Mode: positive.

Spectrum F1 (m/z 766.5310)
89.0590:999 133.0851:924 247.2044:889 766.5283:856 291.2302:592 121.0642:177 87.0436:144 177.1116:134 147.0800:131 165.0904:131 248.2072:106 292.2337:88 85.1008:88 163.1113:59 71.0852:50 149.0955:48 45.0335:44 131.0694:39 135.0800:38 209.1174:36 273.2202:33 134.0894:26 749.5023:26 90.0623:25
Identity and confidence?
Tentatively CCCCCCCCCc1ccc(OCCOCCOCCOCCOCCOCCOCCOCCOCCOCCOCCOCCO)cc1 or a related isomer (C39H72O13, [M+NH4]+). RT = 10.2 min.
Ranked candidates for C39H72O13 [M+NH4]+: CCCCCCCCCc1ccc(OCCOCCOCCOCCOCCOCCOCCOCCOCCOCCOCCOCCO)cc1, p=33% | CCCCCCC(C)(C)c1ccc(OCCOCCOCCOCCOCCOCCOCCOCCOCCOCCOCCOCCO)cc1, p=4% | none of these, p=63%
Assigned peaks: 45.0335 = C2H5O+ | 71.0852 = C5H11+ | 85.1008 = C6H13+ | 87.0436 = C4H7O2+ | 89.0590 = C4H9O2+ | 121.0642 = C8H9O+ | 133.0851 = C6H13O3+ | 147.0800 = C10H11O+ | 149.0955 = C10H13O+ | 163.1113 = C11H15O+ | 165.0904 = C10H13O2+ | 177.1116 = C8H17O4+ | 247.2044 = C17H27O+ | 291.2302 = C19H31O2+ | 766.5283 = C39H76NO13+ (precursor)

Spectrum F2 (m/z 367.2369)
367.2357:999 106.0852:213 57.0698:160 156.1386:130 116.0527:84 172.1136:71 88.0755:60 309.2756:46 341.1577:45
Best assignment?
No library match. No formula scored well. By mass alone: 106.0852 C4H12NO2+, 88.0755 C4H10NO+, 57.0698 C4H9+. RT = 10.7 min

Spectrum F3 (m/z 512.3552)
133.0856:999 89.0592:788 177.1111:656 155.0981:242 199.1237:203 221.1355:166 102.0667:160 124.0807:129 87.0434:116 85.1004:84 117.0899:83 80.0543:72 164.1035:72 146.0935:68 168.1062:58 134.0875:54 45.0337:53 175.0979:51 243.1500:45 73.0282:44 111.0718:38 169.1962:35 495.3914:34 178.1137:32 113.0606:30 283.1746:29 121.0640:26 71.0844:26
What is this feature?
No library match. No formula scored well. By mass alone: 133.0856 C6H13O3+, 89.0592 C4H9O2+, 87.0434 C4H7O2+, 85.1004 C6H13+, 45.0337 C2H5O+. RT = 10.3 min

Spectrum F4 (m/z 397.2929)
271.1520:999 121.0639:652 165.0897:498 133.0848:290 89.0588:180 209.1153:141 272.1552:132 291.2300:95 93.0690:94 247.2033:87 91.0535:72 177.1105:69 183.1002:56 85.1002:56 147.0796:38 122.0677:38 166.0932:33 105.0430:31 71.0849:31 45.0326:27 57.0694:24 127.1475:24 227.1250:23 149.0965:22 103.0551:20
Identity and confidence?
Tentatively CCCCCCC(C)(C)c1ccc(OCCOCCOCCOCCO)cc1 or a related isomer (C23H40O5, [M+H]+). RT = 10.3 min.
Ranked candidates for C23H40O5 [M+H]+: CCCCCCC(C)(C)c1ccc(OCCOCCOCCOCCO)cc1, p=38% | CCCC(C)(CC(C)C)c1ccc(OCCOCCOCCOCCO)cc1, p=5% | CCC(C)CCC(CC)c1ccc(OCCOCCOCCOCCO)cc1, p=4% | none of these, p=53%
Assigned peaks: 85.1002 = C6H13+ | 91.0535 = C7H7+ | 93.0690 = C7H9+ | 121.0639 = C8H9O+ | 165.0897 = C10H13O2+ | 183.1002 = C10H15O3+ | 209.1153 = C12H17O3+ | 247.2033 = C17H27O+ | 271.1520 = C14H23O5+ | 291.2300 = C19H31O2+

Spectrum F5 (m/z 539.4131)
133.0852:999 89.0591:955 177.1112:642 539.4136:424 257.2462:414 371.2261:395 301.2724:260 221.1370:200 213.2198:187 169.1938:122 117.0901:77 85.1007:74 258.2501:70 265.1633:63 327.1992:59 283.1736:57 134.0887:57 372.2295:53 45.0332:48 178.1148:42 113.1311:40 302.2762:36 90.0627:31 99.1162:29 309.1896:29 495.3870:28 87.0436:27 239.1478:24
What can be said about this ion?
Tentatively Octaethylene glycol monododecyl ether, CCCCCCCCCCCCOCCOCCOCCOCCOCCOCCOCCOCCO or a related isomer (C28H58O9, [M+H]+). Class: Organooxygen compounds. RT = 10.5 min.
Ranked candidates for C28H58O9 [M+H]+: Octaethylene glycol monododecyl ether, CCCCCCCCCCCCOCCOCCOCCOCCOCCOCCOCCOCCO, p=51% | none of these, p=49%
Assigned peaks: 45.0332 = C2H5O+ | 85.1007 = C6H13+ | 89.0591 = C4H9O2+ | 113.1311 = C8H17+ | 117.0901 = C6H13O2+ | 133.0852 = C6H13O3+ | 169.1938 = C12H25+ | 177.1112 = C8H17O4+ | 213.2198 = C14H29O+ | 221.1370 = C10H21O5+ | 257.2462 = C16H33O2+ | 265.1633 = C12H25O6+ | 283.1736 = C12H27O7+ | 301.2724 = C18H37O3+ | 327.1992 = C14H31O8+ | 371.2261 = C16H35O9+ | 539.4136 = C28H59O9+ (precursor)

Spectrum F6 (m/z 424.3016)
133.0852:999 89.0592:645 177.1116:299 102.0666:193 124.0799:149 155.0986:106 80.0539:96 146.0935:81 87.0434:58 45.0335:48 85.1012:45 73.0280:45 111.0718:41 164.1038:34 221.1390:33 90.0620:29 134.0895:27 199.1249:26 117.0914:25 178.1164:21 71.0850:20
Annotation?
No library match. Ranked ion formulas (unconfirmed): C24H42NO5+ (score 0.33, explains 68%). By mass alone: 133.0852 C6H13O3+, 89.0592 C4H9O2+, 87.0434 C4H7O2+. RT = 10.4 min

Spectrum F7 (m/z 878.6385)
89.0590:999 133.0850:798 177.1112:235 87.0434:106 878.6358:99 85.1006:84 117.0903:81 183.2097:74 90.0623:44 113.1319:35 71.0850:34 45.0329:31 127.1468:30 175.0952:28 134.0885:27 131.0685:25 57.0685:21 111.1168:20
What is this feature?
Best ion formula, uncertain: C43H92NO16+. RT = 10.7 min.
Ranked candidates for C43H88O16 [M+NH4]+: CCCCCCCCCCCCCOCCOCCOCCOCCOCCOCCOCCOCCOCCOCCOCCOCCOCCOCCOCCO, p=34% | none of these, p=66%
Assigned peaks: 85.1006 = C6H13+ | 87.0434 = C4H7O2+ | 89.0590 = C4H9O2+ | 117.0903 = C6H13O2+ | 133.0850 = C6H13O3+ | 177.1112 = C8H17O4+ | 183.2097 = C13H27+ | 878.6358 = C43H92NO16+ (precursor)

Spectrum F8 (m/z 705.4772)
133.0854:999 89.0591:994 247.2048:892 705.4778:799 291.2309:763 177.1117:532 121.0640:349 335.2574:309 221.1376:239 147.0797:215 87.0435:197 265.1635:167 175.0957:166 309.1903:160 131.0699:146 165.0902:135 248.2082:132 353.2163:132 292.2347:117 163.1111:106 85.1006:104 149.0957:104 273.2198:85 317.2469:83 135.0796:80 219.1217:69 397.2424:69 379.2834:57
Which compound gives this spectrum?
Best ion formula, uncertain: C37H69O12+. RT = 10.2 min.
Ranked candidates for C37H68O12 [M+H]+: CCCCCCCCCc1ccc(OCCOCCOCCOCCOCCOCCOCCOCCOCCOCCOCCO)cc1, p=34% | CCCCCCC(C)(C)c1ccc(OCCOCCOCCOCCOCCOCCOCCOCCOCCOCCOCCO)cc1, p=10% | none of these, p=56%
Assigned peaks: 85.1006 = C6H13+ | 87.0435 = C4H7O2+ | 89.0591 = C4H9O2+ | 121.0640 = C8H9O+ | 131.0699 = C6H11O3+ | 133.0854 = C6H13O3+ | 135.0796 = C9H11O+ | 147.0797 = C10H11O+ | 149.0957 = C10H13O+ | 163.1111 = C11H15O+ | 165.0902 = C10H13O2+ | 175.0957 = C8H15O4+ | 177.1117 = C8H17O4+ | 219.1217 = C10H19O5+ | 221.1376 = C10H21O5+ | 247.2048 = C17H27O+ | 265.1635 = C12H25O6+ | 273.2198 = C19H29O+ | 291.2309 = C19H31O2+ | 309.1903 = C14H29O7+ | 317.2469 = C21H33O2+ | 335.2574 = C21H35O3+ | 353.2163 = C16H33O8+ | 379.2834 = C23H39O4+ | 397.2424 = C18H37O9+ | 705.4778 = C37H69O12+ (precursor)

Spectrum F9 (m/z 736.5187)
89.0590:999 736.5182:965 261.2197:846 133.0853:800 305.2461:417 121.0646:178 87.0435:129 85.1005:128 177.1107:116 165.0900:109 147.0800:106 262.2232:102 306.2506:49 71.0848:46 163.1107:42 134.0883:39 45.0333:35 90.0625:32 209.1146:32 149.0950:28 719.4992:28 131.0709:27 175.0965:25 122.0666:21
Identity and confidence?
Ion C38H74NO12+, likely [M+NH4]+ of C38H70O12; structure open. Class: Phenol ethers. RT = 10.4 min.
Ranked candidates for C38H70O12 [M+NH4]+: CCCCCCCCCCc1ccc(OCCOCCOCCOCCOCCOCCOCCOCCOCCOCCOCCO)cc1 (in silico), p=12% | none of these, p=88%
Assigned peaks: 71.0848 = C5H11+ | 85.1005 = C6H13+ | 87.0435 = C4H7O2+ | 89.0590 = C4H9O2+ | 121.0646 = C8H9O+ | 133.0853 = C6H13O3+ | 147.0800 = C10H11O+ | 163.1107 = C11H15O+ | 165.0900 = C10H13O2+ | 177.1107 = C8H17O4+ | 261.2197 = C18H29O+ | 305.2461 = C20H33O2+ | 736.5182 = C38H74NO12+ (precursor)

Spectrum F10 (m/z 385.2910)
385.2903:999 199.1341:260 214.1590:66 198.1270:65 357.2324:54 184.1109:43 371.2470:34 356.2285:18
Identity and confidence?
The ion is C20H42NaO5+. Another ion of the same compound would help confirm this. RT = 10.6 min

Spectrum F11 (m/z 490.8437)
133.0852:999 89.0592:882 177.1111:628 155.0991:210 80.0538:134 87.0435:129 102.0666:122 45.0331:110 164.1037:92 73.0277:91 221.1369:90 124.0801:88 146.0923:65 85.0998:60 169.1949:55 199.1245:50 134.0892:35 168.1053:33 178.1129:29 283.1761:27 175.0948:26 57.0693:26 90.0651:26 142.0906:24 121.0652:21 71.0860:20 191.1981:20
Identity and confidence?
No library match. No formula scored well. By mass alone: 169.1949 C12H25+, 133.0852 C6H13O3+, 89.0592 C4H9O2+, 87.0435 C4H7O2+, 73.0277 C3H5O2+, 45.0331 C2H5O+. RT = 10.3 min

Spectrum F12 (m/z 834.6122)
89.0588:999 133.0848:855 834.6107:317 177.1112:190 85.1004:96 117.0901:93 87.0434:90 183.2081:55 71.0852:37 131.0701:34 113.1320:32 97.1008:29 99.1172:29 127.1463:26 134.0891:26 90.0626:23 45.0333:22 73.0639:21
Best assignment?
Tentatively CCCCCCCCCCCCCOCCOCCOCCOCCOCCOCCOCCOCCOCCOCCOCCOCCOCCOCCO or a related isomer (C41H84O15, [M+NH4]+). Class: Organooxygen compounds. RT = 10.7 min.
Ranked candidates for C41H84O15 [M+NH4]+: CCCCCCCCCCCCCOCCOCCOCCOCCOCCOCCOCCOCCOCCOCCOCCOCCOCCOCCO, p=37% | CC(C)CCCCCCCCCCOCCOCCOCCOCCOCCOCCOCCOCCOCCOCCOCCOCCOCCOCCO, p=5% | none of these, p=58%
Assigned peaks: 85.1004 = C6H13+ | 87.0434 = C4H7O2+ | 89.0588 = C4H9O2+ | 117.0901 = C6H13O2+ | 133.0848 = C6H13O3+ | 177.1112 = C8H17O4+ | 834.6107 = C41H88NO15+ (precursor)

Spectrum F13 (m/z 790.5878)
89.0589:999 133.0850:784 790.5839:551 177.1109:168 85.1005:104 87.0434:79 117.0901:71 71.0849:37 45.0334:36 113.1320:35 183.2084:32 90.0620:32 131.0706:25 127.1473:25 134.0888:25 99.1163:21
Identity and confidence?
Ion C39H84NO14+, likely [M+NH4]+ of C39H80O14; structure open. RT = 10.8 min.
Ranked candidates for C39H80O14 [M+NH4]+: CCCCCCCCCCCCCOCCOCCOCCOCCOCCOCCOCCOCCOCCOCCOCCOCCOCCO, p=45% | CC(C)CCCCCCCCCCOCCOCCOCCOCCOCCOCCOCCOCCOCCOCCOCCOCCOCCO, p=5% | none of these, p=50%
Assigned peaks: 85.1005 = C6H13+ | 87.0434 = C4H7O2+ | 89.0589 = C4H9O2+ | 117.0901 = C6H13O2+ | 133.0850 = C6H13O3+ | 177.1109 = C8H17O4+ | 790.5839 = C39H84NO14+ (precursor)

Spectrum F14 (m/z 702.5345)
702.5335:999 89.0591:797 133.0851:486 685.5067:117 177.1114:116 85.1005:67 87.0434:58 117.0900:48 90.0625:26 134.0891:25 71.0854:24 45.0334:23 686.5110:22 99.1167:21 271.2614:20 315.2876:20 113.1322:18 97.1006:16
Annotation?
Ion C35H76NO12+, likely [M+NH4]+ of C35H72O12; structure open. RT = 10.8 min.
Ranked candidates for C35H72O12 [M+NH4]+: CCCCCCCCCCCCCOCCOCCOCCOCCOCCOCCOCCOCCOCCOCCOCCO, p=47% | CC(C)CCCCCCCCCCOCCOCCOCCOCCOCCOCCOCCOCCOCCOCCOCCO, p=4% | none of these, p=49%
Assigned peaks: 85.1005 = C6H13+ | 87.0434 = C4H7O2+ | 89.0591 = C4H9O2+ | 117.0900 = C6H13O2+ | 133.0851 = C6H13O3+ | 177.1114 = C8H17O4+ | 685.5067 = C35H73O12+ (loss of NH3) | 702.5335 = C35H76NO12+ (precursor)

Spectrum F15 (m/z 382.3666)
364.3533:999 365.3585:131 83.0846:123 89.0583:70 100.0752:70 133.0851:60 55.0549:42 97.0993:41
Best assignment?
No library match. No formula scored well. By mass alone: 100.0752 C5H10NO+, 83.0846 C6H11+. RT = 10.7 min

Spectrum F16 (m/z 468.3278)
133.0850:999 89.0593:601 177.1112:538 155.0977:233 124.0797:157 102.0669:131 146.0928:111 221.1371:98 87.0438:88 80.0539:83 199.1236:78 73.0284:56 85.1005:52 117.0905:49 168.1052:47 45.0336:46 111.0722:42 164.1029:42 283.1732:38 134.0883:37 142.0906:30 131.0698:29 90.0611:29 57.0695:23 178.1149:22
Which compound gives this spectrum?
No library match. Ranked ion formulas (unconfirmed): C26H46NO6+ (score 0.08, explains 69%). By mass alone: 89.0593 C4H9O2+, 87.0438 C4H7O2+, 85.1005 C6H13+, 73.0284 C3H5O2+. RT = 10.4 min

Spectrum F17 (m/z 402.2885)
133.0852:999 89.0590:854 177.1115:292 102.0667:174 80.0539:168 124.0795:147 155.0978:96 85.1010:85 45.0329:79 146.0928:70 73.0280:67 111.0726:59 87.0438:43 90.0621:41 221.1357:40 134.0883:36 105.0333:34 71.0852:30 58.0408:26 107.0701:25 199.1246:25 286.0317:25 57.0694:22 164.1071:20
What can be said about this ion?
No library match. No formula scored well. By mass alone: 133.0852 C6H13O3+, 89.0590 C4H9O2+, 85.1010 C6H13+, 73.0280 C3H5O2+, 45.0329 C2H5O+. RT = 10.4 min

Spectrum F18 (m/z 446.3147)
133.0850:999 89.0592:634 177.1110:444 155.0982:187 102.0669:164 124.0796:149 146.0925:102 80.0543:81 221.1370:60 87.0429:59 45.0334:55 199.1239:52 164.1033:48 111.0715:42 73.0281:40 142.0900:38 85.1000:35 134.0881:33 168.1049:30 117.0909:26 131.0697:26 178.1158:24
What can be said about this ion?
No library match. No formula scored well. By mass alone: 89.0592 C4H9O2+, 87.0429 C4H7O2+, 45.0334 C2H5O+. RT = 10.4 min

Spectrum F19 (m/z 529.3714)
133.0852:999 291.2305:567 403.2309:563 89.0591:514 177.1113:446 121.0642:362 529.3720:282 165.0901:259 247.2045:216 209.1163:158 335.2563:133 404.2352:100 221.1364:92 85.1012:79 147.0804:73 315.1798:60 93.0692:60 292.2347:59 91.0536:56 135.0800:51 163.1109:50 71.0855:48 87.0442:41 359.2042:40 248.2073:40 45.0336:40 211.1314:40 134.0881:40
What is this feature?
Ion C29H53O8+, likely [M+H]+ of C29H52O8; structure open. RT = 10.2 min.
Ranked candidates for C29H52O8 [M+H]+: CCCCCCCCCc1ccc(OCCOCCOCCOCCOCCOCCOCCO)cc1, p=22% | CCCCCCC(C)(C)c1ccc(OCCOCCOCCOCCOCCOCCOCCO)cc1, p=15% | none of these, p=63%
Assigned peaks: 71.0855 = C5H11+ | 85.1012 = C6H13+ | 87.0442 = C4H7O2+ | 91.0536 = C7H7+ | 93.0692 = C7H9+ | 121.0642 = C8H9O+ | 135.0800 = C9H11O+ | 147.0804 = C10H11O+ | 163.1109 = C11H15O+ | 165.0901 = C10H13O2+ | 209.1163 = C12H17O3+ | 247.2045 = C17H27O+ | 291.2305 = C19H31O2+ | 315.1798 = C16H27O6+ | 335.2563 = C21H35O3+ | 359.2042 = C18H31O7+ | 403.2309 = C20H35O8+ | 529.3720 = C29H53O8+ (precursor)

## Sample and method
Source: Streptomyces sp. BRA-346
Instrument: ESI-qQTOF Impact II
Extract: ethyl acetate crude extract
Dose: 100 ug/ml
Treatment: ampicillin
Medium: A1 medium
Data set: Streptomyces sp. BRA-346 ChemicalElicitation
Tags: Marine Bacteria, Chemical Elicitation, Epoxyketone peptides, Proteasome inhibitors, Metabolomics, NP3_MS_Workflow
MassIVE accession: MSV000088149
